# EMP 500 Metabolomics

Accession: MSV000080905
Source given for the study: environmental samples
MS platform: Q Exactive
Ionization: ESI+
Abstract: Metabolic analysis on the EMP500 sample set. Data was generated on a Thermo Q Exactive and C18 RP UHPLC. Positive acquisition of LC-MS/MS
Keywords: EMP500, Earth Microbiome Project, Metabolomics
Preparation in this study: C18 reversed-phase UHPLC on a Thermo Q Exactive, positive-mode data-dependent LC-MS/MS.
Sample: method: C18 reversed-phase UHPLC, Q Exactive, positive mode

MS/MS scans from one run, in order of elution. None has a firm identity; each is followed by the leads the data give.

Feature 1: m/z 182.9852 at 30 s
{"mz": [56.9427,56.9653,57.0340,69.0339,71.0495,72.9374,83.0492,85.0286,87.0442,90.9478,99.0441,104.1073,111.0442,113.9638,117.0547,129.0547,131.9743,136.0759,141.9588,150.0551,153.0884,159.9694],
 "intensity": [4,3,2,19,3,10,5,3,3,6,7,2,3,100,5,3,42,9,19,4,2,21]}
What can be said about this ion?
Likely inorganic or metal-containing ion.

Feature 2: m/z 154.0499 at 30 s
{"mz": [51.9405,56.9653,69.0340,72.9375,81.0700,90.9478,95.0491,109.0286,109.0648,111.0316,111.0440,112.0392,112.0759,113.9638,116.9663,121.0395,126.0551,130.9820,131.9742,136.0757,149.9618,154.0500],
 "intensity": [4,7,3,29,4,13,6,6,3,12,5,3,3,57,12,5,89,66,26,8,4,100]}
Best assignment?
The ion is C7H8NO3+. A better scan would help confirm this.

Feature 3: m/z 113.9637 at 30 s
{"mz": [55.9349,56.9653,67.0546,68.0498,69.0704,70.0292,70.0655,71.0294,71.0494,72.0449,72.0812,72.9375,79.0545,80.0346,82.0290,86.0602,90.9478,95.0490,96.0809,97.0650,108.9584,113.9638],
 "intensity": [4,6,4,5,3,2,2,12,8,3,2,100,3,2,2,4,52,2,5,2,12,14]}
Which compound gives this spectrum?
Probably not a sample metabolite as such: iron adduct ion, FeC2H4NO+.

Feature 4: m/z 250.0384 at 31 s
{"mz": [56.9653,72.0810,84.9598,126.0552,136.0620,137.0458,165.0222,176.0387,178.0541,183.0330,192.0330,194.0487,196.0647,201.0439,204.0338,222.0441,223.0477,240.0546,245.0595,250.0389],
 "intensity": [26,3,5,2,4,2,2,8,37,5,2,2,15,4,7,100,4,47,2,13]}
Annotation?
Probably not a sample metabolite as such: calcium adduct ion, CaC10H12NO4+.

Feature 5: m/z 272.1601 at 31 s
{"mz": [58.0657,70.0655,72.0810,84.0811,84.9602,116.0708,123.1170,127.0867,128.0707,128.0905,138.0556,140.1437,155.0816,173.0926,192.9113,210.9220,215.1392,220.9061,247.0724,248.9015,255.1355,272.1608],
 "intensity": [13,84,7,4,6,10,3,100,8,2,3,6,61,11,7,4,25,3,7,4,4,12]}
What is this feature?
Tentatively Gly-Pro-Val, CC(C)C(NC(=O)C1CCCN1C(=O)CN)C(=O)O or a related isomer (C12H21N3O4, [M+H]+).
Ranked candidates for C12H21N3O4 [M+H]+: Gly-Pro-Val, CC(C)C(NC(=O)C1CCCN1C(=O)CN)C(=O)O, p=66%; not listed, p=34%

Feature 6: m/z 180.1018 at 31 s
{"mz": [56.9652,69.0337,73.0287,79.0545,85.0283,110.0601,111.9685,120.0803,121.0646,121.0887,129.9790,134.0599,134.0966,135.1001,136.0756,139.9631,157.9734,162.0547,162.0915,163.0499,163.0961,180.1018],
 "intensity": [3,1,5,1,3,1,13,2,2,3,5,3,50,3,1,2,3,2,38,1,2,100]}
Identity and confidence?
Assigned ions: 162.0915 C10H12NO+, 134.0966 C9H12N+. C10H14NO2+; most likely C10H13NO2 as [M+H]+. No structure assigned.

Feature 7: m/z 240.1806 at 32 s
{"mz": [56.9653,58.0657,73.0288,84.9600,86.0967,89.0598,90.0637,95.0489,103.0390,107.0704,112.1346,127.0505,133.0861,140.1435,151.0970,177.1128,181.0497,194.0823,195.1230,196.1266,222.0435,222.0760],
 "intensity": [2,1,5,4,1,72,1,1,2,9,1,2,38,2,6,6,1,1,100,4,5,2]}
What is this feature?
Main product ions: 195.1230 C8H19O5+, 107.0704 C4H11O3+, 89.0598 C4H9O2+. [M+NH4]+ of C10H22O5, probably 3,6,9,12-Tetraoxatetradecan-1-ol, CCOCCOCCOCCOCCO.
Ranked candidates for C10H22O5 [M+NH4]+: 3,6,9,12-Tetraoxatetradecan-1-ol, CCOCCOCCOCCOCCO, p=72%; not listed, p=28%

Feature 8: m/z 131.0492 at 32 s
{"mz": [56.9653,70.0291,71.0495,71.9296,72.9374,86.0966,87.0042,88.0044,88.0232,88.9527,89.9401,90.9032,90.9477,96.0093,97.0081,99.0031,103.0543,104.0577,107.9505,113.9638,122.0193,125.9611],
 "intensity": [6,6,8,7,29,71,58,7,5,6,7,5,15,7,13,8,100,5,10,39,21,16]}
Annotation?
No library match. No confident formula. Losses from the precursor: CO to 103.0543. Low-mass fragments fit 103.0543 C8H7+.

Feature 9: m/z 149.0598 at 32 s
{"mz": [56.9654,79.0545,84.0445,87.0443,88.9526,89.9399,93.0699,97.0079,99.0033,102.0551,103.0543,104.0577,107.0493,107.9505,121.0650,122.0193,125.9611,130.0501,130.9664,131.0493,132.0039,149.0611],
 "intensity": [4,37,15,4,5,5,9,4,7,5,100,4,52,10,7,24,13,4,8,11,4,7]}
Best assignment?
C9H9O2+; most likely C9H8O2 as [M+H]+. No structure assigned.

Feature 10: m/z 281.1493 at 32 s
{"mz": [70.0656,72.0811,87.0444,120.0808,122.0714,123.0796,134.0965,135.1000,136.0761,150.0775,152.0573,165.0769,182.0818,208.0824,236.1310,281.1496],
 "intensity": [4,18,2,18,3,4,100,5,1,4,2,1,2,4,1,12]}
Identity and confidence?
C14H21N2O4+; most likely C14H20N2O4 as [M+H]+. No structure assigned. Class: Carboxylic acids and derivatives. A better scan would help confirm this.
Ranked candidates for C14H20N2O4 [M+H]+: Val-Tyr, CC(C)C(N)C(=O)NC(Cc1ccc(O)cc1)C(=O)O, p=14%; Tyrosyl-Valine, CC(C)C(NC(=O)C(N)Cc1ccc(O)cc1)C(=O)O, p=4%; not listed, p=82%

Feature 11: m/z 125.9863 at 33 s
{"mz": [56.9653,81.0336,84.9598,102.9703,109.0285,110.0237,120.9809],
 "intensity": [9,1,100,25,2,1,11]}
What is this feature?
Probably not a sample metabolite as such: calcium adduct ion, CaC3H4NO2+.

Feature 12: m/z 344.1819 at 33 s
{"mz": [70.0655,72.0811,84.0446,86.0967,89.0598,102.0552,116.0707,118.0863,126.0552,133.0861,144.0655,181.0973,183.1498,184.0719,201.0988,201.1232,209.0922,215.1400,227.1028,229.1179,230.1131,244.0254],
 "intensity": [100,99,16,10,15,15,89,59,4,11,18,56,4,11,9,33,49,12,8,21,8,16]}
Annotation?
Tentatively Glu-Val-Pro, CC(C)C(NC(=O)C(N)CCC(=O)O)C(=O)N1CCCC1C(=O)O or a related isomer (C15H25N3O6, [M+H]+).
Ranked candidates for C15H25N3O6 [M+H]+: Glu-Val-Pro, CC(C)C(NC(=O)C(N)CCC(=O)O)C(=O)N1CCCC1C(=O)O, p=56%; Val-Glu-Pro, CC(C)C(N)C(=O)NC(CCC(=O)O)C(=O)N1CCCC1C(=O)O, p=4%; Pro-Glu-Val, CC(C)C(NC(=O)C(CCC(=O)O)NC(=O)C1CCCN1)C(=O)O, p=4%; not listed, p=36%

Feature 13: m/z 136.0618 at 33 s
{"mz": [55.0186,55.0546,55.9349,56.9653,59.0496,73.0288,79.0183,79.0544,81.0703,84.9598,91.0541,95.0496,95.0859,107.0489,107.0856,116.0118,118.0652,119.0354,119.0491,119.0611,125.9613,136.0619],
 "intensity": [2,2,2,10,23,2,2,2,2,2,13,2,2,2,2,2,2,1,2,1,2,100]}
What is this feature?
Best ion formula, uncertain: C5H6N5+.

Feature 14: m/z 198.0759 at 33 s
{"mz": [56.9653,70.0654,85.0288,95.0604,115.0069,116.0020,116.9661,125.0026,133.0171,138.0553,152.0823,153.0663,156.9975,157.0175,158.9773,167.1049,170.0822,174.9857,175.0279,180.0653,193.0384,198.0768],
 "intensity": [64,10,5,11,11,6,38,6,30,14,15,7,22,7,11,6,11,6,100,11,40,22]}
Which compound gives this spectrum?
Best ion formula, uncertain: C9H12NO4+. Some main peaks are unassigned, so the spectrum may be mixed.

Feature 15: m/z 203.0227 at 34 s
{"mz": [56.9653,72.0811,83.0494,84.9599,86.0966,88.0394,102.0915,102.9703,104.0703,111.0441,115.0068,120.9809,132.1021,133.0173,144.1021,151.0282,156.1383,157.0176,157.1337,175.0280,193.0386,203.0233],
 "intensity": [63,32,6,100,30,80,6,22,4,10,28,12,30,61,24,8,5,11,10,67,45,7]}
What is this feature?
Probably not a sample metabolite as such: calcium adduct ion, CaC6H11O5+.

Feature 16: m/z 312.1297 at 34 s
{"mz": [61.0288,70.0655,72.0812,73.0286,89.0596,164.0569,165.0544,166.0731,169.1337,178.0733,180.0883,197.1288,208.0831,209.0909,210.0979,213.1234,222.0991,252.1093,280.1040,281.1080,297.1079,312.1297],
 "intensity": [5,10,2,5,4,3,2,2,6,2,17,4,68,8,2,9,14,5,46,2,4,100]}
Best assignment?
C12H18N5O5+; most likely C12H17N5O5 as [M+H]+. No structure assigned. Class: Purine nucleosides. A better scan would help confirm this.
Ranked candidates for C12H17N5O5 [M+H]+: N2,N2-Dimethylguanosine, CN(C)c1nc2c(ncn2C2OC(CO)C(O)C2O)c(=O)[nH]1, p=14%; OCCNc1ncnc2c1ncn2C1OC(CO)C(O)C1O, p=3%; not listed, p=83%

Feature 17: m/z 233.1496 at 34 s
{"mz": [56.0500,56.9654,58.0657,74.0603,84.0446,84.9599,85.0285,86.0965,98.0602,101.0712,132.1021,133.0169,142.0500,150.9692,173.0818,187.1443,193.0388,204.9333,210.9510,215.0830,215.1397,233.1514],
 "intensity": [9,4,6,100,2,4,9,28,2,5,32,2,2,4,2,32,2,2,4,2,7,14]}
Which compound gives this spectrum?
Assigned ions: 187.1443 C9H19N2O2+, 132.1021 C6H14NO2+, 74.0603 C3H8NO+. C10H21N2O4+; most likely C10H20N2O4 as [M+H]+. No structure assigned. Class: Carboxylic acids and derivatives.
Ranked candidates for C10H20N2O4 [M+H]+: Threonylleucine, CC(C)CC(NC(=O)C(N)C(C)O)C(=O)O, p=30%; Thr-Ile, CCC(C)C(NC(=O)C(N)C(C)O)C(=O)O, p=10%; not listed, p=60%

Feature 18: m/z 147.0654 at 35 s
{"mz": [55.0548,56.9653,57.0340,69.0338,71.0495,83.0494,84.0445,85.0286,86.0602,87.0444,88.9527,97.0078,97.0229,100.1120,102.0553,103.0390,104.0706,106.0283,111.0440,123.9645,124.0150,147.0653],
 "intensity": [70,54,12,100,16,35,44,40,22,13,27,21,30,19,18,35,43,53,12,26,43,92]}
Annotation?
The ion is C6H11O4+.

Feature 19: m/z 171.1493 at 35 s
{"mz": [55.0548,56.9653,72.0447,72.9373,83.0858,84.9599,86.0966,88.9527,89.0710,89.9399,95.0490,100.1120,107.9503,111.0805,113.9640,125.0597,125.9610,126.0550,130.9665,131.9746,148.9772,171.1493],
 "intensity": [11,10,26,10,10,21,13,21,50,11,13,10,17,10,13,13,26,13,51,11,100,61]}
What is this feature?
Best ion formula, uncertain: C9H19N2O+. Some main peaks are unassigned, so the spectrum may be mixed.

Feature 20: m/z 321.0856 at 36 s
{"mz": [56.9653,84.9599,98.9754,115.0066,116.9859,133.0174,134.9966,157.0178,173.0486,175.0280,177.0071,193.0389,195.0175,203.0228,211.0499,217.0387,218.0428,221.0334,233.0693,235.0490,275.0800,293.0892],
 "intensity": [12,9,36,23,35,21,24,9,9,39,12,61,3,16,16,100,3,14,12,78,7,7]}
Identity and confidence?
Probably not a sample metabolite as such: calcium adduct ion, CaC11H21O8+.

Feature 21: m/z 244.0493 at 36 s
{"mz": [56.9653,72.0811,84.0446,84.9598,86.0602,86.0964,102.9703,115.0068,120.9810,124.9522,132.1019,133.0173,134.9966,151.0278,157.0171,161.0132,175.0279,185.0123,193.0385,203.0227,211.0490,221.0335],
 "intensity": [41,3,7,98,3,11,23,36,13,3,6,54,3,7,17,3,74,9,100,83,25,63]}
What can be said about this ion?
Probably not a sample metabolite as such: calcium adduct ion, CaC8H14NO5+.

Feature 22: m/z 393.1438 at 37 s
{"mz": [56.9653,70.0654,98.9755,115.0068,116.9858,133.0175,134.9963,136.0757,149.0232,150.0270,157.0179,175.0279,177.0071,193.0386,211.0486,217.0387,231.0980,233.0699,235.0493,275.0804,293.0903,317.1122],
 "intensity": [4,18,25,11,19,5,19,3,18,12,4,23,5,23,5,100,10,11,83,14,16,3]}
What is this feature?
Probably not a sample metabolite as such: calcium adduct ion, CaC15H29O9+.
